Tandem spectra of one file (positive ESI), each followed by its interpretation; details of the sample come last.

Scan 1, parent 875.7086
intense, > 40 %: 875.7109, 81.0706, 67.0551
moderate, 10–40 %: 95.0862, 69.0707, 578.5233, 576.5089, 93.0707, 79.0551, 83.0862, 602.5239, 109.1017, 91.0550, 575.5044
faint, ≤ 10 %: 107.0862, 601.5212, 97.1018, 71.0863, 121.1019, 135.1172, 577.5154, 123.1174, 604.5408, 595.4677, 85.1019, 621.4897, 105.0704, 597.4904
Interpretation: Best ion formula, uncertain: C55H96NaO6+. RT = 5.3 min.
Assigned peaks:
875.7109 C55H96NaO6+ precursor
575.5044 C35H68NaO4+
135.1172 C10H15+
123.1174 C9H15+
121.1019 C9H13+
109.1017 C8H13+
107.0862 C8H11+
105.0704 C8H9+
97.1018 C7H13+
95.0862 C7H11+
93.0707 C7H9+
91.0550 C7H7+
85.1019 C6H13+
83.0862 C6H11+
81.0706 C6H9+
79.0551 C6H7+
71.0863 C5H11+
69.0707 C5H9+
67.0551 C5H7+

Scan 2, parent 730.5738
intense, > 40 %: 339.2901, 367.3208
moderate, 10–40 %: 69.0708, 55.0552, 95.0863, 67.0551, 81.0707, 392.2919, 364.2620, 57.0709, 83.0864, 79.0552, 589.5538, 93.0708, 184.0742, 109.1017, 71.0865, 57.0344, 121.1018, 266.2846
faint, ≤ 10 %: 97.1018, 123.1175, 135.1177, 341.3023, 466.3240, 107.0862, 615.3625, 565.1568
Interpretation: Ion formula C41H81NO7P+; adduct and structure open. Likely class: Glycerophospholipids. Confidence 1.00. RT = 4.7 min.
Assigned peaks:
364.2620 C18H39NO4P+
184.0742 C5H15NO4P+
135.1177 C10H15+
123.1175 C9H15+
121.1018 C9H13+
109.1017 C8H13+
107.0862 C8H11+
97.1018 C7H13+
95.0863 C7H11+
93.0708 C7H9+
83.0864 C6H11+
81.0707 C6H9+
79.0552 C6H7+
71.0865 C5H11+
69.0708 C5H9+
67.0551 C5H7+
57.0709 C4H9+
57.0344 C3H5O+
55.0552 C4H7+

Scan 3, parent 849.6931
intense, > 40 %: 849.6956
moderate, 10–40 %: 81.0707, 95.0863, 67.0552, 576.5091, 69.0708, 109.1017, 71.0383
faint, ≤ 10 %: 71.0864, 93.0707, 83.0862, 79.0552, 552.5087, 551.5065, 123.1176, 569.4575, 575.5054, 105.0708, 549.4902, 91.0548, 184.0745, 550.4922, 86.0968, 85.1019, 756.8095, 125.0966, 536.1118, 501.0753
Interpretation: Fragments with one fitting formula: 125.0966 C8H13O+, 123.1176 C9H15+, 109.1017 C8H13+, 105.0708 C8H9+, 95.0863 C7H11+, 93.0707 C7H9+, 91.0548 C7H7+, 86.0968 C5H12N+, 85.1019 C6H13+, 83.0862 C6H11+, 81.0707 C6H9+, 79.0552 C6H7+, 71.0864 C5H11+, 69.0708 C5H9+, 67.0552 C5H7+. Possible markers: 91.0548 (benzyl or tropylium). RT = 4.8 min

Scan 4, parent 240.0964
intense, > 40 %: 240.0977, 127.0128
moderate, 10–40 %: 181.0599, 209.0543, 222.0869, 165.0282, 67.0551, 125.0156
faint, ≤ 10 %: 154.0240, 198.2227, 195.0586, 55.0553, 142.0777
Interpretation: Best ion formula, uncertain: C13H17ClNO+. What was isolated is the M+2 isotope of that ion. RT = 4.2 min

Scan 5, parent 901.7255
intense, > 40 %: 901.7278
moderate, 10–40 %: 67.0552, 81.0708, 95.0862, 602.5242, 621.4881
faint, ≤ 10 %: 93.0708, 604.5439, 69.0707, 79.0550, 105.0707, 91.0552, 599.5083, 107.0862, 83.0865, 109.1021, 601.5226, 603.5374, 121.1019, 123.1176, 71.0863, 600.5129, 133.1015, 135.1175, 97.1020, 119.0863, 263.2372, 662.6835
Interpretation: Best ion formula, uncertain: C57H98NaO6+. RT = 5.4 min.
Assigned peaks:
901.7278 C57H98NaO6+ precursor
621.4881 C39H66NaO4+
601.5226 C39H69O4+
599.5083 C39H67O4+
135.1175 C10H15+
133.1015 C10H13+
123.1176 C9H15+
121.1019 C9H13+
119.0863 C9H11+
109.1021 C8H13+
107.0862 C8H11+
105.0707 C8H9+
97.1020 C7H13+
95.0862 C7H11+
93.0708 C7H9+
91.0552 C7H7+
83.0865 C6H11+
81.0708 C6H9+
79.0550 C6H7+
71.0863 C5H11+
69.0707 C5H9+
67.0552 C5H7+

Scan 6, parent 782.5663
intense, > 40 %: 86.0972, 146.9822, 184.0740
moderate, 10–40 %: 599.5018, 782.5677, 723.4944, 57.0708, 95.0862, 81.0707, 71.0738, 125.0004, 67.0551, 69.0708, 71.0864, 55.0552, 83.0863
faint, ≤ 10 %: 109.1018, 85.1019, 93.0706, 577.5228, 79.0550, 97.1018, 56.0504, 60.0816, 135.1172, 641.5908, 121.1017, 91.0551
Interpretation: Ion C42H82NNaO8P+, likely [M+Na]+ of C42H82NO8P; structure open. Confidence 0.72. RT = 3.7 min.
Assigned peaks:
782.5677 C42H82NNaO8P+ precursor
577.5228 C37H69O4+
146.9822 C2H5NaO4P+
135.1172 C10H15+
121.1017 C9H13+
109.1018 C8H13+
97.1018 C7H13+
95.0862 C7H11+
93.0706 C7H9+
91.0551 C7H7+
86.0972 C5H12N+
85.1019 C6H13+
83.0863 C6H11+
81.0707 C6H9+
79.0550 C6H7+
71.0864 C5H11+
69.0708 C5H9+
67.0551 C5H7+
60.0816 C3H10N+
57.0708 C4H9+
56.0504 C3H6N+
55.0552 C4H7+

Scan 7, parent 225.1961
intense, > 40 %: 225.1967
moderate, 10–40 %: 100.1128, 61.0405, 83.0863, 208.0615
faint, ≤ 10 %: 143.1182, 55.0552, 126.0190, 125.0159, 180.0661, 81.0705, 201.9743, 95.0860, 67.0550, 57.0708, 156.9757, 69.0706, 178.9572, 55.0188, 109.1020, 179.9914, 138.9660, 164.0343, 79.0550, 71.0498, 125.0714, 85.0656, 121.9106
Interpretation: [M+H]+ of C13H24N2O; probably Dicyclohexylurea, O=C(NC1CCCCC1)NC1CCCCC1 or a near isomer. Likely class: Organic carbonic acids and derivatives. Confidence 0.86. RT = 3.3 min.
Possible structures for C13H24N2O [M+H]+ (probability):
Dicyclohexylurea, O=C(NC1CCCCC1)NC1CCCCC1 45%
not listed 55%
Assigned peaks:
225.1967 C13H25N2O+ precursor
143.1182 C7H15N2O+ (C6H10 lost)
109.1020 C8H13+
100.1128 C6H14N+
95.0860 C7H11+
83.0863 C6H11+
81.0705 C6H9+
69.0706 C5H9+
67.0550 C5H7+
57.0708 C4H9+
55.0552 C4H7+
55.0188 C3H3O+

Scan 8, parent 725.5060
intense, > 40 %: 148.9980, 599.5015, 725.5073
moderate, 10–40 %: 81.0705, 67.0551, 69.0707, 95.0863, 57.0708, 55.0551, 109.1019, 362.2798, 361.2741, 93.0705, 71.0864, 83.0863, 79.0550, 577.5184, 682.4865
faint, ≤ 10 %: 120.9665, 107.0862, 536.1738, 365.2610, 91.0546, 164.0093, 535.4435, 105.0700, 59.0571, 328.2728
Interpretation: Fragments with one fitting formula: 109.1019 C8H13+, 107.0862 C8H11+, 105.0700 C8H9+, 95.0863 C7H11+, 93.0705 C7H9+, 91.0546 C7H7+, 83.0863 C6H11+, 81.0705 C6H9+, 79.0550 C6H7+, 71.0864 C5H11+, 69.0707 C5H9+, 67.0551 C5H7+, 57.0708 C4H9+, 55.0551 C4H7+. RT = 5.1 min

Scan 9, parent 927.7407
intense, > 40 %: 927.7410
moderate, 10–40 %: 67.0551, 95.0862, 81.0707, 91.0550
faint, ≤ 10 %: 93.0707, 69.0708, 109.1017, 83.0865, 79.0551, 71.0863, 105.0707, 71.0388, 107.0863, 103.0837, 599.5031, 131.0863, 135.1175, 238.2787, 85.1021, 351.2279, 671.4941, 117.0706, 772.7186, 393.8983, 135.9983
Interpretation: Fragments with one fitting formula: 135.1175 C10H15+, 131.0863 C10H11+, 117.0706 C9H9+, 109.1017 C8H13+, 107.0863 C8H11+, 105.0707 C8H9+, 95.0862 C7H11+, 93.0707 C7H9+, 91.0550 C7H7+, 85.1021 C6H13+, 83.0865 C6H11+, 81.0707 C6H9+, 79.0551 C6H7+, 71.0863 C5H11+, 69.0708 C5H9+, 67.0551 C5H7+. Possible markers: 91.0550 (benzyl or tropylium). RT = 5.0 min

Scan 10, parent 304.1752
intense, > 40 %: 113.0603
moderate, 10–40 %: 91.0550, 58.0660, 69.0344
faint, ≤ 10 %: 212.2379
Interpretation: [M+NH4]+ of C14H22O6, probably C=C(C)C(=O)OCCOCCOCCOC(=O)C(=C)C. Likely class: Carboxylic acids and derivatives. Confidence 0.75. RT = 4.3 min.
Possible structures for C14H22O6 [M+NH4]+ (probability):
C=C(C)C(=O)OCCOCCOCCOC(=O)C(=C)C 75%
not listed 25%
Assigned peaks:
113.0603 C6H9O2+ (piece *CCOC(=O)C(=C)C)
91.0550 C7H7+
69.0344 C4H5O+ (piece *C(=O)C(=C)C)

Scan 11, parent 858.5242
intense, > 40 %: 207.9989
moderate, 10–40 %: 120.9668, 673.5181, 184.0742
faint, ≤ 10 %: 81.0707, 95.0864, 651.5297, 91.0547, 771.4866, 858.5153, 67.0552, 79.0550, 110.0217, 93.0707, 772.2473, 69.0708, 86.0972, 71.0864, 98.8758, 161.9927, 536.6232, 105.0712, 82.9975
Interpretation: Tentatively the lipid PS 40:6 (C46H78NO10P, [M+Na]+). This ion alone may not settle the call. Confidence 0.58. RT = 4.6 min.
Assigned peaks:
207.9989 C3H8NNaO6P+
110.0217 C3H5NNaO2+
95.0864 C7H11+
93.0707 C7H9+
91.0547 C7H7+
86.0972 C5H12N+
81.0707 C6H9+
79.0550 C6H7+
71.0864 C5H11+
69.0708 C5H9+
67.0552 C5H7+

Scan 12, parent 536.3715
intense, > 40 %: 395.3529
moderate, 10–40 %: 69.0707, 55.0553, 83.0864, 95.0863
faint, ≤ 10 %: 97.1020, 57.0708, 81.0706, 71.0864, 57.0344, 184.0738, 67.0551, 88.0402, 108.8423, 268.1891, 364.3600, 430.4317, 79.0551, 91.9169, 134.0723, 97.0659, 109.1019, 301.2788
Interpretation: Ion formula C27H55NO7P+; adduct and structure open. RT = 3.2 min

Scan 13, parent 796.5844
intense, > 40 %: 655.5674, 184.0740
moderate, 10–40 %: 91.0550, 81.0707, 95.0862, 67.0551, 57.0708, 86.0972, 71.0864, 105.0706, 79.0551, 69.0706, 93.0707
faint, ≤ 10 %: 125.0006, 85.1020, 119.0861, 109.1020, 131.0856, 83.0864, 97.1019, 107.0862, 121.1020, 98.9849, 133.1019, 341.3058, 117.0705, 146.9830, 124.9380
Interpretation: Ion formula C45H83NO8P+; adduct and structure open. Confidence 1.00. RT = 4.4 min.
Assigned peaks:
184.0740 C5H15NO4P+
131.0856 C10H11+
125.0006 C2H6O4P+
121.1020 C9H13+
119.0861 C9H11+
109.1020 C8H13+
107.0862 C8H11+
105.0706 C8H9+
98.9849 H4O4P+
97.1019 C7H13+
95.0862 C7H11+
93.0707 C7H9+
91.0550 C7H7+
86.0972 C5H12N+
85.1020 C6H13+
83.0864 C6H11+
81.0707 C6H9+
79.0551 C6H7+
71.0864 C5H11+
69.0706 C5H9+
67.0551 C5H7+
57.0708 C4H9+

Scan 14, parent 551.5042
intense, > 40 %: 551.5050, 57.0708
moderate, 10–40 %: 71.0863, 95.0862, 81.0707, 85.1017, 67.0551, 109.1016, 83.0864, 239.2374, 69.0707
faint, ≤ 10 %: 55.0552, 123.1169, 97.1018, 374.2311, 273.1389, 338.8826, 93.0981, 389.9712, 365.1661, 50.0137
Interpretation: Best ion formula, uncertain: C35H67O4+. RT = 4.4 min.
Assigned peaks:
551.5050 C35H67O4+ precursor
123.1169 C9H15+
109.1016 C8H13+
97.1018 C7H13+
95.0862 C7H11+
85.1017 C6H13+
83.0864 C6H11+
81.0707 C6H9+
71.0863 C5H11+
69.0707 C5H9+
67.0551 C5H7+
57.0708 C4H9+
55.0552 C4H7+

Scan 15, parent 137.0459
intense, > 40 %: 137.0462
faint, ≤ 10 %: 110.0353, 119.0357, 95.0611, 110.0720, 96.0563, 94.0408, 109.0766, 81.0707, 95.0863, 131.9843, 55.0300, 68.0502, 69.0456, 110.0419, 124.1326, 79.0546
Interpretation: Tentatively Hypoxanthine, Oc1ncnc2nc[nH]c12 (C5H4N4O, [M+H]+). RT = 3.8 min

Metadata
MS platform: Q Exactive Plus
Sample: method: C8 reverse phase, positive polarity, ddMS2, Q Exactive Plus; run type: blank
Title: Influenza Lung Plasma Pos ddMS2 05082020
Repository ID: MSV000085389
